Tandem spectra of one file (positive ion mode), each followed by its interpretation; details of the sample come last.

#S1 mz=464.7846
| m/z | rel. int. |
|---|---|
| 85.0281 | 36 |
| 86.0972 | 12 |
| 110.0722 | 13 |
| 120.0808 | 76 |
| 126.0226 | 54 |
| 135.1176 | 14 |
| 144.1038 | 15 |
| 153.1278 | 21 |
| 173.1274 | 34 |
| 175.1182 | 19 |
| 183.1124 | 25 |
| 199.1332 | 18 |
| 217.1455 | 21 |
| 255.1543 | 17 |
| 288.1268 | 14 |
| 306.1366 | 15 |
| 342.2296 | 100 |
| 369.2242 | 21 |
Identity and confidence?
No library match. No confident formula. Small ions: 153.1278 C10H17O+, 135.1176 C10H15+, 120.0808 C8H10N+, 86.0972 C5H12N+, 85.0281 C4H5O2+. Commonly read as 120.0808 (phenylalanine immonium), though other structures fit. RT = 3.4 min

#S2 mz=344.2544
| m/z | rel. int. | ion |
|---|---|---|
| 70.0657 | 5 | C4H8N+ |
| 72.0839 | 7 |  |
| 73.0894 | 5 |  |
| 84.0798 | 5 |  |
| 85.0264 | 5 |  |
| 86.0969 | 100 | C5H12N+ |
| 91.0531 | 7 |  |
| 110.0749 | 8 |  |
| 130.0649 | 5 | C9H8N+ |
| 142.0663 | 5 | C10H8N+ |
| 155.0813 | 8 | C7H11N2O2+ |
| 185.1643 | 28 | C10H21N2O+ |
| 195.0831 | 6 |  |
| 199.1806 | 30 | C11H23N2O+ |
| 200.1876 | 6 |  |
| 213.1578 | 5 |  |
| 231.1687 | 9 |  |
| 245.1872 | 6 | C12H25N2O3+ (C5H9NO lost) |
Identity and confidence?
[M+H]+ of C17H33N3O4; a weak lead is Leu-Ile-Val, CCC(C)C(NC(=O)C(N)CC(C)C)C(=O)NC(C(=O)O)C(C)C or something close to it. RT = 3.3 min

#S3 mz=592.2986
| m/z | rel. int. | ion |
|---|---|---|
| 70.0655 | 6 | C4H8N+ |
| 86.0987 | 9 |  |
| 120.0801 | 11 | C8H10N+ |
| 136.0754 | 9 | C8H10NO+ |
| 173.0921 | 10 | C7H13N2O3+ |
| 173.1318 | 7 | C13H17+ |
| 175.0852 | 5 |  |
| 183.1476 | 6 |  |
| 187.1067 | 8 |  |
| 205.0982 | 7 | C11H13N2O2+ |
| 217.1187 | 100 | C9H17N2O4+ |
| 218.1240 | 9 |  |
| 235.1075 | 53 | C12H15N2O3+ |
| 236.1114 | 14 |  |
| 263.1049 | 21 | C16H13N3O+• |
| 264.1029 | 7 | C17H14NO2+ |
| 292.1269 | 8 |  |
| 330.2024 | 6 | C15H28N3O5+ |
What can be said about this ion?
Likely formula C28H41N5O9 ([M+H]+, ion C28H42N5O9+). RT = 3.6 min.
Possible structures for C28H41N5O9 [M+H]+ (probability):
CC(C)CC(NC(=O)C(Cc1ccccc1)NC(=O)C(N)CC(=O)O)C(=O)N1CCCC1C(=O)NC(C(=O)O)C(C)O (in silico) 7%
CCC(C)C(NC(=O)C(Cc1ccccc1)NC(=O)C(N)CC(=O)O)C(=O)N1CCCC1C(=O)NC(C(=O)O)C(C)O (in silico) 6%
not listed 87%

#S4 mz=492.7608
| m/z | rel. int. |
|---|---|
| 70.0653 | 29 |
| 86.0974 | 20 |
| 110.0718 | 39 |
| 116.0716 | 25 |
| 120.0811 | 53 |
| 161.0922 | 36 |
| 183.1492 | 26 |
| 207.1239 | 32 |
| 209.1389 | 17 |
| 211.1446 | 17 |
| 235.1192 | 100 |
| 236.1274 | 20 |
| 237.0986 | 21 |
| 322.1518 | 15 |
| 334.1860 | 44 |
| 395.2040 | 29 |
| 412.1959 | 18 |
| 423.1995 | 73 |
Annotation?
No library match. No confident formula. Small ions: 161.0922 C6H13N2O3+, 120.0811 C8H10N+, 110.0718 C5H8N3+, 70.0653 C4H8N+. Commonly read as 120.0811 (phenylalanine immonium), 110.0718 (histidine immonium), 70.0653 (proline immonium), though other structures fit. RT = 3.5 min

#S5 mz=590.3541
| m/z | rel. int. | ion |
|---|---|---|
| 72.0816 | 7 | C4H10N+ |
| 86.0969 | 11 | C5H12N+ |
| 116.0722 | 26 |  |
| 120.0810 | 14 | C8H10N+ |
| 129.1032 | 7 | C6H13N2O+ |
| 136.0759 | 27 | C8H10NO+ |
| 143.1188 | 8 | C7H15N2O+ |
| 155.0819 | 7 | C7H11N2O2+ |
| 171.1107 | 7 |  |
| 185.1647 | 45 | C10H21N2O+ |
| 199.1094 | 23 |  |
| 213.1596 | 100 | C11H21N2O2+ |
| 214.1612 | 11 |  |
| 230.1142 | 9 | C9H16N3O4+ |
| 235.1448 | 19 | C13H19N2O2+ |
| 279.1338 | 33 | C14H19N2O4+ |
| 312.2278 | 30 | C16H30N3O3+ |
| 421.2085 | 18 | C20H29N4O6+ |
What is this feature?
[M+H]+ of C30H47N5O7; a weak lead is CC(C)CC(N)C(=O)NC(C(=O)NC(C(=O)NC(Cc1ccc(O)cc1)C(=O)N1CCCC1C(=O)O)C(C)C)C(C)C or something close to it. Class: Polypeptides. RT = 3.4 min.
Possible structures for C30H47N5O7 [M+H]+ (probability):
CC(C)CC(N)C(=O)NC(C(=O)NC(C(=O)NC(Cc1ccc(O)cc1)C(=O)N1CCCC1C(=O)O)C(C)C)C(C)C 52%
not listed 48%

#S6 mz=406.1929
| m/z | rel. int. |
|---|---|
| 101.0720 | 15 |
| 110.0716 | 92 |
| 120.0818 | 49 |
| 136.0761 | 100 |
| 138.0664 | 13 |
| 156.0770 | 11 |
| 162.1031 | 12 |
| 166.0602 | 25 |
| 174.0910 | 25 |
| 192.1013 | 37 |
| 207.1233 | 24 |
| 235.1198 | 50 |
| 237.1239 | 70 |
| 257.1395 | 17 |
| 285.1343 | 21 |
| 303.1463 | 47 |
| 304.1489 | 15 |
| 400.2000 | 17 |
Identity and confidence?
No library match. No confident formula. Small ions: 162.1031 C9H12N3+, 156.0770 C6H10N3O2+, 138.0664 C6H8N3O+, 136.0761 C8H10NO+, 110.0716 C5H8N3+. Commonly read as 136.0761 (tyrosine immonium), 110.0716 (histidine immonium), though other structures fit. RT = 3.6 min

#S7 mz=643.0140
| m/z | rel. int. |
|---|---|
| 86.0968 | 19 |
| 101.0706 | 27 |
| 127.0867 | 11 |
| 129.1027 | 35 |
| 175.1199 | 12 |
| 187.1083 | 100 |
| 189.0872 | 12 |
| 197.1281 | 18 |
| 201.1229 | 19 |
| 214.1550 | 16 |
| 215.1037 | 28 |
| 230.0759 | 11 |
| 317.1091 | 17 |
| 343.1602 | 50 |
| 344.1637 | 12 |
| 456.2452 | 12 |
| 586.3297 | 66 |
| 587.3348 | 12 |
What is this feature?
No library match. No confident formula. Small ions: 129.1027 C6H13N2O+, 127.0867 C6H11N2O+, 101.0706 C4H9N2O+, 86.0968 C5H12N+. Commonly read as 86.0968 (leucine or isoleucine immonium), though other structures fit. RT = 3.4 min

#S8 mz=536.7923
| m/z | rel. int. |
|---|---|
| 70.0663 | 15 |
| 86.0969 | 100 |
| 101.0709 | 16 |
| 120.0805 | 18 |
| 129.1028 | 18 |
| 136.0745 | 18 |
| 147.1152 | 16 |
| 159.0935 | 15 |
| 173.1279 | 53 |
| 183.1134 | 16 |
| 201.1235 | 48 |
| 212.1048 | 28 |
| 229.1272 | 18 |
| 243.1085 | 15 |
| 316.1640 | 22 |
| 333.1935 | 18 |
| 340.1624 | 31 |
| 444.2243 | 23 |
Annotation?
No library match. No confident formula. Small ions: 129.1028 C6H13N2O+, 120.0805 C8H10N+, 101.0709 C4H9N2O+, 86.0969 C5H12N+. Commonly read as 120.0805 (phenylalanine immonium), 86.0969 (leucine or isoleucine immonium), though other structures fit. RT = 3.4 min

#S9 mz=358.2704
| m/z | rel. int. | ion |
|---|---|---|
| 86.0968 | 100 | C5H12N+ |
| 87.0996 | 5 |  |
| 132.1008 | 5 |  |
| 166.0866 | 6 | C9H12NO2+ |
| 199.1805 | 52 | C11H23N2O+ |
| 200.1852 | 4 |  |
| 206.1178 | 31 |  |
| 207.1223 | 4 |  |
| 218.1187 | 8 |  |
| 235.1457 | 12 |  |
| 245.1857 | 16 | C12H25N2O3+ |
Annotation?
Tentative composition C18H36N3O4+. RT = 3.6 min

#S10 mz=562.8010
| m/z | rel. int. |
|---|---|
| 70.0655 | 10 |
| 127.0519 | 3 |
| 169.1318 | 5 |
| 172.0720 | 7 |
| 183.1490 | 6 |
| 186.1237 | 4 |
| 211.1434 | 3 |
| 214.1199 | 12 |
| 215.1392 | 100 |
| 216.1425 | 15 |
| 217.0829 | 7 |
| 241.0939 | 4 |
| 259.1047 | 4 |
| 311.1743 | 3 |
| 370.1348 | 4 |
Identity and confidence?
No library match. No confident formula. Small ions: 172.0720 C6H10N3O3+, 70.0655 C4H8N+. RT = 3.7 min

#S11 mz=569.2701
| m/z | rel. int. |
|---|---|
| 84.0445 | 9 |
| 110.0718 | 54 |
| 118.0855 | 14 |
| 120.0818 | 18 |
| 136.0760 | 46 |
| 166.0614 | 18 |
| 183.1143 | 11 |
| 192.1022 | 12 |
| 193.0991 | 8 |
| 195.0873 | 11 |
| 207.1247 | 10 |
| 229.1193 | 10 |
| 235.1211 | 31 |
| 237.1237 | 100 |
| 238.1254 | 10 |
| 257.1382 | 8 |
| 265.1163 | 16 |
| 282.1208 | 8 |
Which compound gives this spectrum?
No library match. No confident formula. Small ions: 136.0760 C8H10NO+, 110.0718 C5H8N3+, 84.0445 C4H6NO+. Commonly read as 136.0760 (tyrosine immonium), 110.0718 (histidine immonium), though other structures fit. RT = 3.7 min

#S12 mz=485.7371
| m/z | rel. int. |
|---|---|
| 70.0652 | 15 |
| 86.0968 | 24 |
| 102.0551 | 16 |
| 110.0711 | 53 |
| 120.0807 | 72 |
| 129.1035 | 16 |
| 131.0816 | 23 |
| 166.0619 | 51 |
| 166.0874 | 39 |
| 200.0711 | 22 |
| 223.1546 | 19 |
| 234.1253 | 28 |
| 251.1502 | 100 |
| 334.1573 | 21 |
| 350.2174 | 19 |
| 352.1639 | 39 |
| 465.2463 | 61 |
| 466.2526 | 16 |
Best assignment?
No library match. No confident formula. Small ions: 131.0816 C5H11N2O2+, 120.0807 C8H10N+, 110.0711 C5H8N3+, 102.0551 C4H8NO2+, 86.0968 C5H12N+, 70.0652 C4H8N+. Commonly read as 120.0807 (phenylalanine immonium), 110.0711 (histidine immonium), 86.0968 (leucine or isoleucine immonium), though other structures fit. RT = 3.3 min

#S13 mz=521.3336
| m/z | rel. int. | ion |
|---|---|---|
| 86.0964 | 68 | C5H12N+ |
| 87.0997 | 5 |  |
| 120.0812 | 40 | C8H10N+ |
| 136.0757 | 10 | C8H10NO+ |
| 148.0026 | 5 |  |
| 175.0853 | 7 |  |
| 182.0818 | 16 | C9H12NO3+ |
| 199.1812 | 100 | C11H23N2O+ |
| 200.1848 | 22 |  |
| 217.0956 | 15 |  |
| 227.1758 | 58 | C12H23N2O2+ |
| 228.1768 | 7 |  |
| 234.1253 | 16 | C14H18O3+• |
| 245.0928 | 8 | C13H13N2O3+ |
| 262.1211 | 18 |  |
| 263.1428 | 8 | C19H19O+ |
| 295.1653 | 37 | C15H23N2O4+ |
| 300.1341 | 5 |  |
Which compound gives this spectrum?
Likely formula C27H44N4O6 ([M+H]+, ion C27H45N4O6+). RT = 3.6 min

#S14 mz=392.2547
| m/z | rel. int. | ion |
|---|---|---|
| 86.0968 | 28 | C5H12N+ |
| 120.0808 | 100 | C8H10N+ |
| 121.0838 | 11 |  |
| 132.1025 | 5 | C6H14NO2+ |
| 145.1025 | 4 |  |
| 179.0859 | 4 |  |
| 233.1659 | 27 | C14H21N2O+ |
| 245.1883 | 6 |  |
| 267.1457 | 5 |  |
| 315.0245 | 14 |  |
Which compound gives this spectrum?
[M+H]+ of C21H33N3O4; a weak lead is Phe-Leu-Ile, CCC(C)C(NC(=O)C(CC(C)C)NC(=O)C(N)Cc1ccccc1)C(=O)O or something close to it. Class: Polypeptides. RT = 3.9 min

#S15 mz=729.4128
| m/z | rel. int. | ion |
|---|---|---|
| 173.0937 | 12 |  |
| 187.1091 | 40 |  |
| 189.0856 | 14 |  |
| 215.1397 | 14 | C10H19N2O3+ |
| 216.0985 | 100 | C8H14N3O4+ |
| 284.1600 | 12 | C13H22N3O4+ |
| 300.1902 | 12 | C12H24N6O3+• |
| 329.1827 | 37 |  |
| 394.2063 | 10 |  |
| 412.2192 | 91 |  |
| 413.2233 | 19 |  |
| 430.2306 | 41 |  |
| 497.3080 | 9 |  |
| 515.3146 | 13 | C18H43N8O9+ |
| 525.3035 | 66 |  |
| 526.3020 | 23 | C27H44NO9+ |
| 543.3115 | 34 | C19H43N8O10+ |
| 544.3167 | 14 |  |
Identity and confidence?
Tentative composition C32H57N8O11+. RT = 3.3 min

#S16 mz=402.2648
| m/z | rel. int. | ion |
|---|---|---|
| 86.0968 | 1 | C5H12N+ |
| 115.9584 | 2 |  |
| 143.1180 | 1 |  |
| 232.1661 | 1 |  |
| 244.1712 | 2 |  |
| 322.2557 | 4 |  |
| 323.2589 | 1 |  |
| 324.2408 | 1 |  |
| 330.2108 | 2 |  |
| 331.2050 | 1 | C24H27O+ (H9NO3 lost) |
| 340.2627 | 8 | C23H34NO+ (CH2O3 lost) |
| 341.2723 | 1 |  |
| 366.2401 | 1 |  |
| 384.2543 | 20 | C24H34NO3+ (H2O lost) |
| 385.2572 | 4 |  |
| 386.2274 | 1 |  |
| 386.2610 | 2 |  |
| 402.2639 | 100 | precursor |
Identity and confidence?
Tentative composition C24H36NO4+. A better scan would help confirm this. RT = 3.5 min.
Possible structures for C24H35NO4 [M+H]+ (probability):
Aspochalasin M, CC1=CC2C=C(C)C(C)C3C(CC(C)C)NC(=O)C23C(=O)CCC(O)C(=O)CC1 9%
Aspochalasin P, CC1=CC2C=C(C)C(C)C3C(CC(C)C)NC(=O)C23C(=O)CCC(=O)C(O)CC1 6%
Aspochalasin D, CC1=CC2C=C(C)C(C)C3C(CC(C)C)N=C(O)C23C(=O)C=CC(O)C(O)CC1 6%
not listed 79%

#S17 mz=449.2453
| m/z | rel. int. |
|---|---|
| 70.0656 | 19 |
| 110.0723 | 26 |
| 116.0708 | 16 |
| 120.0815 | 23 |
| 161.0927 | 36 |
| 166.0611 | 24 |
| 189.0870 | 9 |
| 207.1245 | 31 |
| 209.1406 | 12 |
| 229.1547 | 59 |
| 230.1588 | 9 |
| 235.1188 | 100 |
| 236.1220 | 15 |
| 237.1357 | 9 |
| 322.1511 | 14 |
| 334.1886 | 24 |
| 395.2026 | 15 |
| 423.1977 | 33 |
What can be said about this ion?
Reads as magnesium adduct ion (MgC17H37N4O8+). RT = 3.6 min

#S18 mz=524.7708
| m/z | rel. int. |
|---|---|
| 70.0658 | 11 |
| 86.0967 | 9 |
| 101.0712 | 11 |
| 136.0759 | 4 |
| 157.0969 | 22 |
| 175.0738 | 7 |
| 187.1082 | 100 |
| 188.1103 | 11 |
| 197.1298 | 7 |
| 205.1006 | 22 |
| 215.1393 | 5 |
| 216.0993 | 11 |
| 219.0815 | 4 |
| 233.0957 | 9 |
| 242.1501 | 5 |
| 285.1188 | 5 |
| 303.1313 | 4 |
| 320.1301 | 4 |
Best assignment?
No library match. No confident formula. Small ions: 101.0712 C4H9N2O+, 86.0967 C5H12N+, 70.0658 C4H8N+. RT = 3.5 min

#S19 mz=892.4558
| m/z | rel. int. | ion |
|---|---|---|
| 136.0753 | 13 | C8H10NO+ |
| 147.0761 | 9 | C5H11N2O3+ |
| 171.1492 | 8 | C9H19N2O+ |
| 173.0928 | 16 | C7H13N2O3+ |
| 189.0879 | 23 |  |
| 199.1439 | 7 | C10H19N2O2+ |
| 230.1118 | 8 |  |
| 248.1256 | 22 |  |
| 256.1414 | 21 | C10H18N5O3+ |
| 284.1392 | 42 | C16H18N3O2+ |
| 285.1447 | 8 |  |
| 385.1902 | 23 |  |
| 513.2448 | 14 |  |
| 531.2567 | 100 |  |
| 532.2546 | 30 |  |
| 694.3215 | 32 |  |
| 695.3183 | 17 |  |
| 892.4539 | 35 | precursor |
What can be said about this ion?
Likely CC(C)C(N)C(=O)NC(C(=O)NC(Cc1ccc(O)cc1)C(=O)N1CCCC1C(=O)NC(Cc1c[nH]c2ccccc12)C(=O)NC(C(=O)NC(CCC(N)=O)C(=O)O)C(C)O)C(C)C or a close isomer (C44H61N9O11, [M+H]+). Class: Polypeptides. RT = 3.6 min.
Possible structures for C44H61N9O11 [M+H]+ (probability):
CC(C)C(N)C(=O)NC(C(=O)NC(Cc1ccc(O)cc1)C(=O)N1CCCC1C(=O)NC(Cc1c[nH]c2ccccc12)C(=O)NC(C(=O)NC(CCC(N)=O)C(=O)O)C(C)O)C(C)C 74%
not listed 26%

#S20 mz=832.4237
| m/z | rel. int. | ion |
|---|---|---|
| 70.0664 | 4 |  |
| 98.0607 | 4 |  |
| 143.0827 | 4 |  |
| 173.0918 | 15 | C7H13N2O3+ |
| 183.1482 | 4 |  |
| 189.0869 | 15 | C7H13N2O4+ |
| 215.1392 | 12 | C10H19N2O3+ |
| 230.1145 | 9 |  |
| 261.1199 | 4 |  |
| 295.1407 | 6 | C13H19N4O4+ |
| 296.1612 | 5 |  |
| 324.1547 | 25 |  |
| 441.2368 | 6 |  |
| 538.2862 | 100 |  |
| 539.2877 | 25 |  |
| 540.2928 | 4 |  |
| 618.2916 | 6 |  |
| 832.4361 | 8 |  |
Identity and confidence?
Likely formula C43H57N7O10 ([M+H]+, ion C43H58N7O10+). RT = 3.7 min.
Possible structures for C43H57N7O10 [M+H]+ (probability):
CC(C)C(NC(=O)C1CCCN1C(=O)C(CCC(=O)O)NC(=O)C1CCCN1C(=O)C1CCCN1C(=O)C(Cc1ccccc1)NC(=O)C(N)Cc1ccccc1)C(=O)O (in silico) 18%
not listed 82%

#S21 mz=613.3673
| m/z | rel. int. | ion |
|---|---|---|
| 70.0650 | 4 | C4H8N+ |
| 74.0618 | 4 |  |
| 86.0967 | 10 | C5H12N+ |
| 115.0873 | 4 | C5H11N2O+ |
| 116.0703 | 4 | C5H10NO2+ |
| 129.1047 | 4 |  |
| 136.0759 | 7 | C8H10NO+ |
| 143.1176 | 4 | C7H15N2O+ |
| 158.0927 | 4 | C6H12N3O2+ |
| 173.0919 | 6 | C7H13N2O3+ |
| 175.1190 | 18 | C6H15N4O2+ |
| 187.1445 | 4 | C9H19N2O2+ |
| 197.1278 | 4 |  |
| 215.1374 | 5 |  |
| 271.1789 | 10 |  |
| 326.1740 | 7 |  |
| 372.2230 | 4 |  |
| 613.3667 | 100 | precursor |
What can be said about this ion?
Likely formula C27H48N8O8 ([M+H]+, ion C27H49N8O8+). Class: Polypeptides. RT = 3.3 min

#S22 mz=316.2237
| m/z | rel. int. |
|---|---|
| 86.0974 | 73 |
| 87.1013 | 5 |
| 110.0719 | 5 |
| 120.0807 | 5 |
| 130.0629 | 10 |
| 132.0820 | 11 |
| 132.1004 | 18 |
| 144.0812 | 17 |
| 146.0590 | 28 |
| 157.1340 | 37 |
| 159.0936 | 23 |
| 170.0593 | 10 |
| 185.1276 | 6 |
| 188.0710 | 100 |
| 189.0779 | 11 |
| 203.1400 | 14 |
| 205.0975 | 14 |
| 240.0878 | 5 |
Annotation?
Tentative composition C15H30N3O4+. A better scan would help confirm this. RT = 3.2 min

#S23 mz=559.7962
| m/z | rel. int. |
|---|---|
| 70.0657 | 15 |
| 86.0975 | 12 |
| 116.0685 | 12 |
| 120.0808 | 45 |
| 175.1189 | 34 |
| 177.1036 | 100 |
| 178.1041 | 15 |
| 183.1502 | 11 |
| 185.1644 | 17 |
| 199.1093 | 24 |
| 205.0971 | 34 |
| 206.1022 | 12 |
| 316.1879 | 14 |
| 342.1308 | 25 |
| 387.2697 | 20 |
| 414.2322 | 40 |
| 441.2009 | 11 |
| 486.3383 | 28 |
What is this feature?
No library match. No confident formula. Small ions: 120.0808 C8H10N+, 70.0657 C4H8N+. Commonly read as 120.0808 (phenylalanine immonium), though other structures fit. RT = 3.6 min

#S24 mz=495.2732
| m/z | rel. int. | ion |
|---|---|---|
| 85.0279 | 20 | C4H5O2+ |
| 126.0217 | 51 | C2H8NO3S+ |
| 144.1007 | 16 |  |
| 162.1129 | 7 | C7H16NO3+ |
| 163.1475 | 20 | C12H19+ |
| 181.1607 | 25 |  |
| 227.1685 | 10 |  |
| 245.1746 | 13 | C13H25O4+ |
| 283.1913 | 12 | C16H27O4+ |
| 306.1682 | 6 |  |
| 311.1829 | 9 | C12H27N2O7+ |
| 316.1562 | 17 |  |
| 334.1696 | 11 | C15H28NO5S+ |
| 343.1660 | 22 |  |
| 369.2745 | 13 | C20H37N2O4+ |
| 370.2597 | 83 | C20H36NO5+ |
| 371.2617 | 22 |  |
| 495.2715 | 100 | precursor |
What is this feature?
Likely formula C22H42N2O8S ([M+H]+, ion C22H43N2O8S+). RT = 3.9 min.
Possible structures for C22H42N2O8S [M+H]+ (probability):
C[N+](C)(C)CC(CC(=O)[O-])OC(=O)CCCCCCCCCCCC(=O)NCCS(=O)(=O)O (in silico) 21%
not listed 79%

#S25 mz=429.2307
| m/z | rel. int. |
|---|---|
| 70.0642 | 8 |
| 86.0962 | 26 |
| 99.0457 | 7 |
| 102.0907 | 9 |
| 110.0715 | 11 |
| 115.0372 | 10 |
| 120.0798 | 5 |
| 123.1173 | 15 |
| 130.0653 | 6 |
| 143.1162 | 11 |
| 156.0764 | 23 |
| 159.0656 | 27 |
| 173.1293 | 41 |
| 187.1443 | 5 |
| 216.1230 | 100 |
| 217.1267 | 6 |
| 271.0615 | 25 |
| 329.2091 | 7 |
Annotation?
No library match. No confident formula. Small ions: 159.0656 C7H11O4+, 156.0764 C6H10N3O2+, 130.0653 C9H8N+, 123.1173 C9H15+, 110.0715 C5H8N3+, 86.0962 C5H12N+. Commonly read as 86.0962 (leucine or isoleucine immonium), though other structures fit. RT = 3.5 min

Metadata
Species: Acinonyx jubatus
Instrument: maXis
Material: feces
Method: C18 positive ESI maXis
Health: healthy
Time: DAY 66
Study: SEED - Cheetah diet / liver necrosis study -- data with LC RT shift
